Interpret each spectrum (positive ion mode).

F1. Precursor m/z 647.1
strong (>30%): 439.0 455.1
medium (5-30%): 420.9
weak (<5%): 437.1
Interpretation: Likely inorganic or metal-containing ion. A better scan would help confirm this. tR 460 s. Energy setting: 35.

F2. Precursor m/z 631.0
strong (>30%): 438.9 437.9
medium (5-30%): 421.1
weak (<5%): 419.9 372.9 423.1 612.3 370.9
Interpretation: Likely inorganic or metal-containing ion. A better scan would help confirm this. tR 461 s. Energy setting: 35.

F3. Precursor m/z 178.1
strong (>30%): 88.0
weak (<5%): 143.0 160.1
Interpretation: Tentative composition C6H12NO3S+. A better scan would help confirm this. tR 454 s. Energy setting: 35.

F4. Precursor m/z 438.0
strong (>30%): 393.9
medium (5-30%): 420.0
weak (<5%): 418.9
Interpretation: Likely inorganic or metal-containing ion. A better scan would help confirm this. tR 457 s. Energy setting: 35.

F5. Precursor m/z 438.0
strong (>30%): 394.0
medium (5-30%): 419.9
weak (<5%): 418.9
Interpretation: Likely inorganic or metal-containing ion. A better scan would help confirm this. tR 455 s. Energy setting: 35.

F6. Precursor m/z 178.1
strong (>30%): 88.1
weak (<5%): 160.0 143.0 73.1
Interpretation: Ion formula C6H12NO3S+; adduct and structure open. A better scan would help confirm this. tR 450 s. Energy setting: 35.

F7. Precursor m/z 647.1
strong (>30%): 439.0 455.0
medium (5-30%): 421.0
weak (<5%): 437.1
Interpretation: Likely inorganic or metal-containing ion. tR 458 s. Energy setting: 35.

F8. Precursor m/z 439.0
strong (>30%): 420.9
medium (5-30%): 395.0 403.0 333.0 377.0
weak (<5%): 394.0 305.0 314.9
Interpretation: Likely inorganic or metal-containing ion. tR 458 s. Energy setting: 35.

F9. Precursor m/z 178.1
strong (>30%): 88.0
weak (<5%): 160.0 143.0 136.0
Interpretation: Ion formula C6H12NO3S+; adduct and structure open. A better scan would help confirm this. The spectrum may be mixed. tR 447 s. Energy setting: 35.

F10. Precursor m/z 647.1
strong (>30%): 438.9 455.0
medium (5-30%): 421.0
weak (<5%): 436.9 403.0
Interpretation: Likely inorganic or metal-containing ion. tR 457 s. Energy setting: 35.

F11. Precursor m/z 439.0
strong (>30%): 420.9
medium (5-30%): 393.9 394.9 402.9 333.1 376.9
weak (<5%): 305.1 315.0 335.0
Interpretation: Likely inorganic or metal-containing ion. A better scan would help confirm this. tR 456 s. Energy setting: 35.

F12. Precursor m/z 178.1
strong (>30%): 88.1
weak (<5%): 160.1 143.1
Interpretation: Tentative composition C6H12NO3S+. A better scan would help confirm this. tR 449 s. Energy setting: 35.

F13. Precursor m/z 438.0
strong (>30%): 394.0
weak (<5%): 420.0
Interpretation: Likely inorganic or metal-containing ion. A better scan would help confirm this. tR 460 s. Energy setting: 35.

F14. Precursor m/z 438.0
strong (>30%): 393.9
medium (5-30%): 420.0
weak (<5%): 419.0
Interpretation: Likely inorganic or metal-containing ion. tR 459 s. Energy setting: 35.

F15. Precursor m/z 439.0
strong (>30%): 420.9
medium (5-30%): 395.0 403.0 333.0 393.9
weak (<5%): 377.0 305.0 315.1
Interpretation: Likely inorganic or metal-containing ion. A better scan would help confirm this. tR 461 s. Energy setting: 35.

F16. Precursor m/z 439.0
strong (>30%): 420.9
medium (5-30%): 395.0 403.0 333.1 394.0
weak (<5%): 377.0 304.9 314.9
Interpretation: Likely inorganic or metal-containing ion. A better scan would help confirm this. tR 457 s. Energy setting: 35.

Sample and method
Listed for the study as a whole: Allium tuberosum, Allium fistulosum x Allium tuberosum, Allium fistulosum, blank sample
Acquired on: LTQ-FT (Thermo Fisher Scientific)
Sample: tissue: leaf; organism: Allium fistulosum x Allium tuberosum; cultivar: Nakamidori
Data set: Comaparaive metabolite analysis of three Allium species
